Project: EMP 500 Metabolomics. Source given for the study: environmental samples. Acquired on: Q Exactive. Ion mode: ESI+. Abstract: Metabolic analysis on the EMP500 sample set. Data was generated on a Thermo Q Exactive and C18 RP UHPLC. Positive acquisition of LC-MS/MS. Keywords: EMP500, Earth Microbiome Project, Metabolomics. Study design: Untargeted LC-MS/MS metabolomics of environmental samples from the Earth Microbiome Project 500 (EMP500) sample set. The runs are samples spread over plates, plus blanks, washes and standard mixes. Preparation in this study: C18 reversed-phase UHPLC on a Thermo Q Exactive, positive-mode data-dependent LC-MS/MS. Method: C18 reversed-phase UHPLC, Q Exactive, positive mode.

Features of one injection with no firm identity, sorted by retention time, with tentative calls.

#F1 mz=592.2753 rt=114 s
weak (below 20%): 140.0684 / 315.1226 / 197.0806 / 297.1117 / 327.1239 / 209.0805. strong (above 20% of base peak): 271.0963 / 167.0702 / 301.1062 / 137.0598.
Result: Formula candidates: C30H42NO11+, score 0.30.

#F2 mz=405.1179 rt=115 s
weak (below 20%): 159.0806 [C11H11O+] / 181.0497 [C9H9O4+]. strong (above 20% of base peak): 219.1017 [C13H15O3+ (loss of C7H6O6)] / 405.1174 [C20H21O9+ precursor] / 231.1016 [C14H15O3+ (loss of C6H6O6)] / 187.0753 [C12H11O2+] / 167.0701 [C9H11O3+] / 137.0598 [C8H9O2+] / 387.1073 [C20H19O8+ (loss of H2O)] / 203.0702 [C12H11O3+].
Result: Ion formula probably C20H21O9+. Estimated probability 0.67.

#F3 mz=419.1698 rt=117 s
weak (below 20%): 331.1136 / 343.1175 [C19H19O6+ (loss of C3H8O2)] / 217.0856 [C13H13O3+] / 383.1480 [C22H23O6+ (loss of 2 H2O)] / 351.1221 [C21H19O5+ (loss of CH8O3)] / 247.0962 [C14H15O4+ (loss of C8H12O4)] / 205.0855 [C12H13O3+]. strong (above 20% of base peak): 330.1093 [C18H18O6+•] / 315.0854 [C17H15O6+ (loss of C5H12O2)] / 167.0702 [C9H11O3+].
Result: [M+H]+ of C22H26O8; probably syringaresinol, COc1cc(C2OCC3C(c4cc(OC)c(O)c(OC)c4)OCC23)cc(OC)c1O or a near isomer. Estimated probability 0.80.
Ranked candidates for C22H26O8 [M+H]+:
syringaresinol, COc1cc(C2OCC3C(c4cc(OC)c(O)c(OC)c4)OCC23)cc(OC)c1O, p=0.34
other, p=0.66

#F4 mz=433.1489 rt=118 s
weak (below 20%): 249.0755 [C13H13O5+ (loss of C9H12O4)] / 193.0859 [C11H13O3+] / 161.0595 [C10H9O2+] / 107.0489 [C7H7O+] / 89.0597 [C4H9O2+] / 404.1400. strong (above 20% of base peak): 181.0495 [C9H9O4+] / 403.1385 [C21H23O8+ (loss of CH2O)] / 221.0808 [C12H13O4+] / 167.0703 [C9H11O3+].
Result: Likely formula C22H24O9 ([M+H]+, ion C22H25O9+). Estimated probability 0.86.
Ranked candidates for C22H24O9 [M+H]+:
C=C(C(=O)c1cc(OC)c(O)c(OC)c1)C(CO)C(=O)c1cc(OC)c(O)c(OC)c1, p=0.18
COc1cc(C2OC(=O)C3C(c4cc(OC)c(O)c(OC)c4)OCC23)cc(OC)c1O (in silico), p=0.09
other, p=0.73

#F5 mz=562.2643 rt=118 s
weak (below 20%): 140.0679 / 405.9331 / 205.0462 / 492.9272 / 285.1136 [C17H17O4+] / 86.0964 / 297.1105 [C18H17O4+]. strong (above 20% of base peak): 137.0596 [C8H9O2+] / 271.0962 [C16H15O4+] / 167.0695 [C9H11O3+].
Result: Likely formula C29H36O10 ([M+NH4]+, ion C29H40NO10+). Estimated probability 0.79.
Ranked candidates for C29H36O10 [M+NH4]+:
CCOC(c1ccc(OC(CO)C(O)c2ccc(O)c(OC)c2)c(OC)c1)C(CO)c1ccc(O)c(OC)c1, p=0.12
COc1cc(CC(CO)C(CO)Cc2ccc(OC(CO)C(O)c3ccc(O)c(O)c3)c(OC)c2)ccc1O, p=0.06
other, p=0.82

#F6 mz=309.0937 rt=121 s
weak (below 20%): 189.1119 [C9H17O4+ (loss of C4HNaO3)] / 87.0440 [C4H7O2+] / 125.0961 [C8H13O+ (loss of C5H5NaO6)] / 273.1336 / 263.0547 / 190.1159 / 97.1006 [C7H13+]. strong (above 20% of base peak): 309.0936 [C13H18NaO7+ precursor] / 277.0674 [C12H14NaO6+ (loss of CH4O)] / 204.0393 [C9H9NaO4+•].
Result: Ion formula probably C13H18NaO7+. Estimated probability 0.70.

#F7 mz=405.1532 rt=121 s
strong (above 20% of base peak): 249.1121 [C14H17O4+ (loss of C7H8O4)] / 167.0701 [C9H11O3+] / 236.1489 / 289.1045 / 181.0496 [C9H9O4+] / 405.1541 [C21H25O8+ precursor] / 271.0949 [C16H15O4+ (loss of C5H10O4)] / 203.0702 [C12H11O3+] / 221.0809 [C12H13O4+ (loss of C9H12O4)] / 137.0597 [C8H9O2+].
Result: Ion formula probably C21H25O8+. Estimated probability 0.88.

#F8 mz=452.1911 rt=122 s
weak (below 20%): 403.1411 [C21H23O8+ (loss of CH7NO)]. strong (above 20% of base peak): 181.0495 [C9H9O4+] / 155.0702 [C8H11O3+] / 167.0703 [C9H11O3+] / 137.0596 [C8H9O2+] / 209.0806 [C11H13O4+] / 227.0910 [C11H15O5+] / 177.0552 [C10H9O3+] / 73.0289 [C3H5O2+] / 140.0475 [C7H8O3+•].
Result: Ion formula probably C22H30NO9+. Estimated probability 0.83.

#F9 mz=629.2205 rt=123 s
weak (below 20%): 137.0598 [C8H9O2+]. strong (above 20% of base peak): 205.0472 [C9H10NaO4+] / 629.2206 [C30H38NaO13+ precursor].
Result: Likely formula C30H38O13 ([M+Na]+, ion C30H38NaO13+). Estimated probability 0.75.

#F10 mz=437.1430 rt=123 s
strong (above 20% of base peak): 167.0703 [C9H11O3+] / 369.0965 [C20H17O7+ (loss of CH8O3)] / 309.0754 [C18H13O5+ (loss of C3H12O5)] / 205.0857 [C12H13O3+] / 337.0701 [C19H13O6+ (loss of C2H12O4)] / 401.1229 [C21H21O8+ (loss of 2 H2O)] / 165.0184 [C8H5O4+] / 281.0792 / 325.0693 [C18H13O6+ (loss of C3H12O4)] / 181.0500 [C9H9O4+].
Result: Ion formula probably C21H25O10+. Estimated probability 0.81.

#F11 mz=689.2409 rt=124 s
weak (below 20%): 429.1509 [C21H26NaO8+] / 279.0833 [C12H16NaO6+] / 415.1363. strong (above 20% of base peak): 205.0471 [C9H10NaO4+] / 689.2402 [C32H42NaO15+ precursor].
Result: Likely formula C32H42O15 ([M+Na]+, ion C32H42NaO15+). Estimated probability 0.81.
Ranked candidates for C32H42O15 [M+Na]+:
COc1cc(C(O)C(CO)Oc2c(OC)cc(C(O)C(CO)Oc3c(OC)cc(C(O)C(O)CO)cc3OC)cc2OC)ccc1O (in silico), p=0.13
other, p=0.87

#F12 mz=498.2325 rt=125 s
strong (above 20% of base peak): 209.0805 [C11H13O4+] / 155.0703 [C8H11O3+] / 227.0911 [C11H15O5+] / 137.0598 [C8H9O2+] / 167.0701 [C9H11O3+] / 181.0498 [C9H9O4+] / 331.1137 / 191.0708 [C11H11O3+] / 249.1118 [C14H17O4+] / 149.0598 [C9H9O2+].
Result: Ion formula probably C24H36NO10+. Estimated probability 0.83.

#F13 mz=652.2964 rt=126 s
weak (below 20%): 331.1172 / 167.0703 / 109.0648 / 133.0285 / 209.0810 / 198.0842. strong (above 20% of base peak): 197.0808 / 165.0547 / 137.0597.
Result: Formula candidates: C32H46NO13+, score 0.17.

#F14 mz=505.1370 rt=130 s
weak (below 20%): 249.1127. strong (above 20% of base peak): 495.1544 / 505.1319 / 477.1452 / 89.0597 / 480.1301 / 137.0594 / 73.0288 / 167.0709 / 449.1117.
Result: Precursor loses CO to 477.1452. By mass alone: 89.0597 C4H9O2+, 73.0288 C3H5O2+. Commonly read as 89.0597 (polyethylene glycol unit), though other structures fit.

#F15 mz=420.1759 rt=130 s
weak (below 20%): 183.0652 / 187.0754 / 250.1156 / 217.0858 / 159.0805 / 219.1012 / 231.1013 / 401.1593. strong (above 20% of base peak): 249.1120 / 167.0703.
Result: Formula candidates: C20H26N3O7+, score 0.72. If right, neutral C20H25N3O7, [M+H]+. Under C20H26N3O7+: peaks explained: 249.1120 C14H17O4+, 231.1013 C14H15O3+, 219.1012 C13H15O3+, 217.0858 C13H13O3+, 187.0754 C12H11O2+, 183.0652 C9H11O4+, 167.0703 C9H11O3+, 159.0805 C11H11O+.
